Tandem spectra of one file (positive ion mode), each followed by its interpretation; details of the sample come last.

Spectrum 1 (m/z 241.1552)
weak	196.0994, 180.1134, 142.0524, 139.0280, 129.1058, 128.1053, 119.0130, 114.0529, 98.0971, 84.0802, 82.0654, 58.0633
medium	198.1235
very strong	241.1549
Tentative composition C12H21N2O3+. This scan alone may not settle the call. RT = 229 s

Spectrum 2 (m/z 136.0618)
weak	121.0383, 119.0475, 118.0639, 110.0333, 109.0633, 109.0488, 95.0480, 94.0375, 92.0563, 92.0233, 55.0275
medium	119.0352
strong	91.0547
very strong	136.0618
Ion formula C5H6N5+; adduct and structure open. RT = 241 s

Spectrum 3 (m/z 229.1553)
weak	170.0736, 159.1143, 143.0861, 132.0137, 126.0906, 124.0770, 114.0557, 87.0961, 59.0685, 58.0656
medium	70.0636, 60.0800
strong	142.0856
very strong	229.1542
Ion formula C11H21N2O3+; adduct and structure open. This scan alone may not settle the call. (p = 0.98). RT = 244 s.
Peak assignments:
  58.0656: C3H8N+
  60.0800: C3H10N+
  114.0557: C5H8NO2+
  126.0906: C7H12NO+
  142.0856: C7H12NO2+
  229.1542: precursor
Structure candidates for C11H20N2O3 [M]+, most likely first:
  Tmap, CC(C(=O)N1CCCC1C(=O)[O-])[N+](C)(C)C: 0.30
  none of these: 0.70

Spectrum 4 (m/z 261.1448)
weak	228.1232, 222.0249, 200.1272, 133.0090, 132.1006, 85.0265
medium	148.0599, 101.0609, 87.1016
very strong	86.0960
C11H21N2O5+; most likely C11H20N2O5 as [M+H]+. No structure assigned. Class: Carboxylic acids and derivatives. This scan alone may not settle the call. (p = 0.83). RT = 245 s.
Peak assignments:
  86.0960: C5H12N+
  148.0599: C5H10NO4+
  200.1272: C10H18NO3+
Structure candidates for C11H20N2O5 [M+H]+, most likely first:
  Isoleucylglutamate, CCC(C)C(N)C(=O)NC(CCC(=O)O)C(=O)O: 0.07
  Leu-Glu, CC(C)CC(N)C(=O)NC(CCC(=O)O)C(=O)O: 0.04
  none of these: 0.89

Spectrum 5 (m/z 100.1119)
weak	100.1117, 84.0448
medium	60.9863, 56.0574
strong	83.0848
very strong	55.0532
Ion formula C6H14N+; adduct and structure open. This scan alone may not settle the call. (p = 0.90). RT = 262 s.
Peak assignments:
  55.0532: C4H7+
  83.0848: C6H11+
  100.1117: precursor

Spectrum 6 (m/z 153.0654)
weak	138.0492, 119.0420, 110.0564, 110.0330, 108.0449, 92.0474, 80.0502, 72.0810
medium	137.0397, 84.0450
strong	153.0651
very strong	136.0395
Precursor loses NH3 to 136.0395. Formula candidates: C7H9N2O2+ 0.87. The first would be C7H8N2O2 as [M+H]+. Under C7H9N2O2+: main product ions: 136.0395 C7H6NO2+, 108.0449 C6H6NO+, 84.0450 C4H6NO+, 80.0502 C5H6N+. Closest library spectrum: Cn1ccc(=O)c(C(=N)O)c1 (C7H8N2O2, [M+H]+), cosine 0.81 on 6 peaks; too weak to name it. RT = 262 s

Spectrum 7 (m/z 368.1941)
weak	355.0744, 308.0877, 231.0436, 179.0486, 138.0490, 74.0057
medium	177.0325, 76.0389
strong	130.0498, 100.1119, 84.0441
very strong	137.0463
Tentative composition C16H26N5O5+. The call may need more than this one scan. (p = 0.58). RT = 265 s.
Peak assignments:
  76.0389: C2H6NO2+
  84.0441: C4H6NO+
  100.1119: C6H14N+
  130.0498: C5H8NO3+
  137.0463: C5H5N4O+
  179.0486: C13H7O+

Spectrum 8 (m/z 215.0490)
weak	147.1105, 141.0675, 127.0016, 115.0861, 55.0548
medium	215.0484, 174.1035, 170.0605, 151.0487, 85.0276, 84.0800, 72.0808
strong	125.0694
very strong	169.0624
Tentative composition C8H11N2O3S+. This scan alone may not settle the call. RT = 307 s

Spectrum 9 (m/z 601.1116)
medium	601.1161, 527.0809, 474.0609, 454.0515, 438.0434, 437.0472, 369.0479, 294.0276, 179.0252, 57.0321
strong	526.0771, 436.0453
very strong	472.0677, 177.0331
Precursor loses C2H5NO2 to 526.0771, C5H7NO3 to 472.0677. No formula scored well. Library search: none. RT = 316 s

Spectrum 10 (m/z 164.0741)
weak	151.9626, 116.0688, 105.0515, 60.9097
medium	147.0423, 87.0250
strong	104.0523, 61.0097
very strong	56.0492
Tentative composition C6H14NO2S+. The call may need more than this one scan. (p = 0.71). RT = 317 s.
Peak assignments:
  56.0492: C3H6N+
  61.0097: C2H5S+
  104.0523: C4H10NS+

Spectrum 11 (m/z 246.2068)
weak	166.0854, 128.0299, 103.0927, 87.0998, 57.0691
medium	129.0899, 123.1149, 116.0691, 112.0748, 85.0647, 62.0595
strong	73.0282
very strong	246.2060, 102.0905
Formula candidates: C13H28NO3+ 0.69. Under C13H28NO3+: peaks explained: 129.0899 C7H13O2+, 112.0748 C6H10NO+, 102.0905 C5H12NO+, 85.0647 C5H9O+, 73.0282 C3H5O2+, 62.0595 C2H8NO+, 57.0691 C4H9+. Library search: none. RT = 322 s

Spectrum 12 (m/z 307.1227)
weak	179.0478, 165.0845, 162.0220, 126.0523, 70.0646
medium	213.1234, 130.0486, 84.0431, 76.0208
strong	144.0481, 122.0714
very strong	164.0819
Tentative composition C14H19N4O2S+. (p = 0.77). RT = 331 s.
Peak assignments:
  70.0646: C4H8N+
  76.0208: C2H6NS+
  122.0714: C6H8N3+
  144.0481: C6H10NOS+
  164.0819: C8H10N3O+
Structure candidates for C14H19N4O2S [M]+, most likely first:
  CC(=O)Nc1nc(C)ncc1C[n+]1csc(CCO)c1C (in silico): 0.16
  CC(=O)OCCc1sc[n+](Cc2cnc(C)nc2N)c1C: 0.08
  CC(=O)Nc1ccc(C[n+]2csc(CCO)c2C)c(N)n1: 0.03
  none of these: 0.73

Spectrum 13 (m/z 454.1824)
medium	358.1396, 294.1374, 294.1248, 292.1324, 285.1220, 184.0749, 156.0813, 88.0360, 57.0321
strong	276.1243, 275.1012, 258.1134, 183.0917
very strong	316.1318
C20H28N3O9+; most likely C20H27N3O9 as [M+H]+. No structure assigned. (p = 0.93). RT = 331 s.
Peak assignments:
  156.0813: C11H10N+
  183.0917: C12H11N2+
  184.0749: C12H10NO+
  258.1134: C15H16NO3+
  275.1012: C14H15N2O4+
  276.1243: C18H16N2O+•
  285.1220: C16H17N2O3+
  292.1324: C19H18NO2+
  294.1374: C18H18N2O2+•
  358.1396: C18H20N3O5+

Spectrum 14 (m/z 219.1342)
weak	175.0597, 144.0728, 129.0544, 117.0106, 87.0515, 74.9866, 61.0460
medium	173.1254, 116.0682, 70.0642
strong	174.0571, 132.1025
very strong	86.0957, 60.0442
Tentatively Serylleucine, CC(C)CC(NC(=O)C(N)CO)C(=O)O or a related isomer (C9H18N2O4, [M+H]+). Class: Carboxylic acids and derivatives. (p = 0.53). RT = 332 s.
Peak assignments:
  60.0442: C2H6NO+
  70.0642: C4H8N+
  86.0957: C5H12N+
  129.0544: C6H9O3+
  132.1025: C6H14NO2+
Structure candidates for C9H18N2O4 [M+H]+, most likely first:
  Serylleucine, CC(C)CC(NC(=O)C(N)CO)C(=O)O: 0.53
  none of these: 0.47

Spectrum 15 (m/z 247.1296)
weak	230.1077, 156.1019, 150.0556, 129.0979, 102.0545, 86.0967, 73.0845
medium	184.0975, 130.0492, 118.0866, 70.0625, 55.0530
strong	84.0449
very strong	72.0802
Tentatively gamma-glutamylvaline, CC(C)C(NC(=O)CCC(N)C(=O)O)C(=O)O (C10H18N2O5, [M+H]+). Class: Carboxylic acids and derivatives. (p = 0.68). RT = 333 s.
Peak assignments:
  72.0802: C4H10N+
  84.0449: C4H6NO+
  86.0967: C5H12N+
  102.0545: C4H8NO2+
  118.0866: C5H12NO2+
  130.0492: C5H8NO3+
  150.0556: C8H8NO2+
  156.1019: C8H14NO2+
  184.0975: C9H14NO3+
Structure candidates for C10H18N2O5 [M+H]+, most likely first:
  gamma-glutamylvaline, CC(C)C(NC(=O)CCC(N)C(=O)O)C(=O)O: 0.68
  2-amino-5-[[(1S)-1-carboxybutyl]amino]-5-oxopentanoic acid, CCCC(NC(=O)CCC(N)C(=O)O)C(=O)O: 0.04
  none of these: 0.28

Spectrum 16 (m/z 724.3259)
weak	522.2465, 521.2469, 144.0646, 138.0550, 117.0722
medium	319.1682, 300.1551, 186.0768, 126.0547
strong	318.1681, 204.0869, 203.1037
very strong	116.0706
Low-mass fragments fit 144.0646 C6H10NO3+, 138.0550 C7H8NO2+, 116.0706 C5H10NO2+. No formula scored well. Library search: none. RT = 334 s

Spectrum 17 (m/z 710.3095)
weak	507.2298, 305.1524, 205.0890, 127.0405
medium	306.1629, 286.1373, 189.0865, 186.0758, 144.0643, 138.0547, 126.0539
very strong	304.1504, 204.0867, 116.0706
C28H48N5O16+; most likely C28H47N5O16 as [M+H]+. No structure assigned. (p = 0.82). RT = 335 s.
Peak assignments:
  116.0706: C5H10NO2+
  126.0539: C6H8NO2+
  138.0547: C7H8NO2+
  186.0758: C8H12NO4+
  189.0865: C7H13N2O4+
  304.1504: C12H22N3O6+
  507.2298: C20H35N4O11+

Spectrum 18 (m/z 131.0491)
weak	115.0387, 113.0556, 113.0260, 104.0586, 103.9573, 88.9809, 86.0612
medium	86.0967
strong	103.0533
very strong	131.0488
Precursor loses CO to 103.0533. Low-mass fragments fit 103.0533 C8H7+. No formula scored well. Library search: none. RT = 336 s

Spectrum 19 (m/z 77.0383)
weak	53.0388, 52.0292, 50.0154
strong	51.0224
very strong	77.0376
Ion formula C6H5+; adduct and structure open. (p = 0.91). RT = 339 s.
Peak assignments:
  51.0224: C4H3+
  77.0376: precursor

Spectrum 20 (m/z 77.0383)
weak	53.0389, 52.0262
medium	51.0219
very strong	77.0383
Ion formula C6H5+; adduct and structure open. May be an in-source fragment. (p = 0.97). RT = 339 s.
Peak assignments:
  51.0219: C4H3+
  77.0383: precursor

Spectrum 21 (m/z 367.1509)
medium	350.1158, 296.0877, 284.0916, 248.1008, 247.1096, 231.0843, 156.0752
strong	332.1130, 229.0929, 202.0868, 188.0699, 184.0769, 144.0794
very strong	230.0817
Precursor loses H2O + NH3 to 332.1130. No formula scored well. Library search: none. RT = 346 s

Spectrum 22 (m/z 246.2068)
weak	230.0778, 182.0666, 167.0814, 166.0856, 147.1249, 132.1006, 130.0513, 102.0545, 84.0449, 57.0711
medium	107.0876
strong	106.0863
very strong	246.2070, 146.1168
C13H28NO3+; most likely C13H27NO3 as [M+H]+. No structure assigned. (p = 0.82). RT = 355 s.
Peak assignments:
  84.0449: C4H6NO+
  102.0545: C4H8NO2+
  106.0863: C4H12NO2+
  146.1168: C7H16NO2+
  246.2070: precursor
Structure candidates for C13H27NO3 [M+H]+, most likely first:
  CC(C)(O)CON1C(C)(C)CC(O)CC1(C)C: 0.20
  none of these: 0.80

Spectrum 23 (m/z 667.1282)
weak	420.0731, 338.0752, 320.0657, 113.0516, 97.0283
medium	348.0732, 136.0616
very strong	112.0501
Low-mass fragments fit 136.0616 C5H6N5+, 112.0501 C4H6N3O+, 97.0283 C5H5O2+. Possible markers: 136.0616 (protonated adenine). No formula scored well. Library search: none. RT = 363 s

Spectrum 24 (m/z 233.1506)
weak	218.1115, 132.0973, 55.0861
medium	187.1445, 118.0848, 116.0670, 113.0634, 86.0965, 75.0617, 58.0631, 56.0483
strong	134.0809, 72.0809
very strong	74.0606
Precursor loses CH2O2 to 187.1445. Formula candidates: C10H21N2O4+ 0.63. The first would be C10H20N2O4 as [M+H]+. Under C10H21N2O4+: fragments: 187.1445 C9H19N2O2+, 134.0809 C5H12NO3+, 86.0965 C5H12N+, 74.0606 C3H8NO+, 72.0809 C4H10N+. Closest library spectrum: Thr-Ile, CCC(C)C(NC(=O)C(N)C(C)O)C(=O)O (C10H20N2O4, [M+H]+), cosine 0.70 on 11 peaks; too weak to name it. RT = 369 s

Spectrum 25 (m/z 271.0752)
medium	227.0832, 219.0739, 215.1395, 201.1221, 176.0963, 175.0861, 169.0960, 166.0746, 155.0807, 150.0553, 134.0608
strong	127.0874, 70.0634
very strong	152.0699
Precursor loses CO2 to 227.0832. No formula scored well. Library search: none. RT = 370 s

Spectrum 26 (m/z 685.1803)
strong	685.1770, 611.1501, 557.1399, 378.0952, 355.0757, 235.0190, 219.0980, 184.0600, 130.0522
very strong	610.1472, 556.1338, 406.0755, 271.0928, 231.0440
Precursor loses C2H5NO2 to 610.1472, C5H7NO3 to 556.1338. No formula scored well. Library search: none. RT = 377 s

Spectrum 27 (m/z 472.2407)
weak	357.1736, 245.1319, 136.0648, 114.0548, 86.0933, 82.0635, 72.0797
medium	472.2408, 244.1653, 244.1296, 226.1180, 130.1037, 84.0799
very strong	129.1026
Tentatively CC(=O)NC(C)C(=O)NC(CC(=O)O)C(=O)NC(CCCCN)C(=O)N1CCCC1C(=O)O or a related isomer (C20H33N5O8, [M+H]+). Class: Carboxylic acids and derivatives. (p = 0.51). RT = 382 s.
Peak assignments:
  72.0797: C4H10N+
  84.0799: C5H10N+
  114.0548: C5H8NO2+
  129.1026: C6H13N2O+
  226.1180: C10H16N3O3+
  244.1296: C10H18N3O4+
  244.1653: C11H22N3O3+
  472.2408: precursor
Structure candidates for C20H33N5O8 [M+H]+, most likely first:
  CC(=O)NC(C)C(=O)NC(CC(=O)O)C(=O)NC(CCCCN)C(=O)N1CCCC1C(=O)O: 0.51
  none of these: 0.49

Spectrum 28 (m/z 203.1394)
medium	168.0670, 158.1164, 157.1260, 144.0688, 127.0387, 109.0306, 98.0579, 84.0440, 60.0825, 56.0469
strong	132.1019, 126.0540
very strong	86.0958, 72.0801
C9H19N2O3+; most likely C9H18N2O3 as [M+H]+. No structure assigned. Class: Carboxylic acids and derivatives. (p = 0.77). RT = 383 s.
Peak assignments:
  72.0801: C4H10N+
  84.0440: C4H6NO+
  86.0958: C5H12N+
  126.0540: C6H8NO2+
  132.1019: C6H14NO2+
  158.1164: C8H16NO2+
Structure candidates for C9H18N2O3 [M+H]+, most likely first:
  Ala-Ile, CCC(C)C(NC(=O)C(C)N)C(=O)O: 0.15
  Ala-Leu, CC(C)CC(NC(=O)C(C)N)C(=O)O: 0.05
  Leu-ala, CC(C)CC(N)C(=O)NC(C)C(=O)O: 0.04
  none of these: 0.76

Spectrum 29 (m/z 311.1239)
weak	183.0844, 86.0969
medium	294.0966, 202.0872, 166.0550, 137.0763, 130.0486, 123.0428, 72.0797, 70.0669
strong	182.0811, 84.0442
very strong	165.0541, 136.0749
Tentative composition C12H20N2NaO6+. The call may need more than this one scan. (p = 0.57). RT = 387 s.
Peak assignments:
  72.0797: C4H10N+
  84.0442: C4H6NO+
  86.0969: C5H12N+
  136.0749: C8H10NO+
  165.0541: C9H9O3+
  182.0811: C9H12NO3+
Structure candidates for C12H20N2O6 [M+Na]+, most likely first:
  CC(=O)NC(CCC(=O)NC(C(=O)O)C(C)C)C(=O)O (in silico): 0.10
  CCCC(NC(=O)CCC(NC(C)=O)C(=O)O)C(=O)O: 0.05
  none of these: 0.85

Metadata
Sample origin: Homo sapiens
Mass spectrometer: 6545 Q-TOF LC/MS
Strain: A549
Material: lung cancer cell lysate
Title: Metabolomics Workbench ST001610 - GNPS Control (DMSO 0.1%; v/v) and 10 uM DRB18 treated A549 lung cancer cells in vitro for 48 hours
Tags: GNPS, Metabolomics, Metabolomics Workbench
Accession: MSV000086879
